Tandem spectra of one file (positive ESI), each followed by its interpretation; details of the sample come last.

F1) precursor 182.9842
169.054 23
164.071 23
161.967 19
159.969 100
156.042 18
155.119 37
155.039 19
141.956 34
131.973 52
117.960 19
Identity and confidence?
Likely inorganic or metal-containing ion. This scan alone may not settle the call. RT 761 s.

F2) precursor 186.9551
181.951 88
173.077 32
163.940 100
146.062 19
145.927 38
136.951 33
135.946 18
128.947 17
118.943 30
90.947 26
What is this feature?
Likely inorganic or metal-containing ion. This scan alone may not settle the call. RT 764 s.

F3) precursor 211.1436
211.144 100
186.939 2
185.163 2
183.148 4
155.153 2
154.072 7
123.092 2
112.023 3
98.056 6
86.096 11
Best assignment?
Tentatively Cyclo(proline-leucine), CC(C)CC1NC(=O)C2CCCN2C1=O or a related isomer (C11H18N2O2, [M+H]+). RT 764 s.

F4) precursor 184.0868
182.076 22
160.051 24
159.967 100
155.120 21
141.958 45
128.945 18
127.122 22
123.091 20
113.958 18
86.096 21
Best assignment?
Likely inorganic or metal-containing ion. This scan alone may not settle the call. RT 766 s.

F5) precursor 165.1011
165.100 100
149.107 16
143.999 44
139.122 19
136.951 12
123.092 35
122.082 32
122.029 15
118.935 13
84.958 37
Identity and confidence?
Ion formula probably C9H13N2O+. This scan alone may not settle the call. RT 776 s.

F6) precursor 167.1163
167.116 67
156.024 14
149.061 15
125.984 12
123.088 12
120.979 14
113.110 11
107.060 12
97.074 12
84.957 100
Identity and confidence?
Ion formula probably C9H15N2O+. This scan alone may not settle the call. Much of the strong signal is not assigned to this ion. RT 777 s.

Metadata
Sample origin: Escherichia coli
Mass spectrometer: maXis 4G
Medium: tryptic soy broth
Extract: solid-phase extraction, methanol eluate
Material: culture supernatant
Project: AMG Bloom Attack
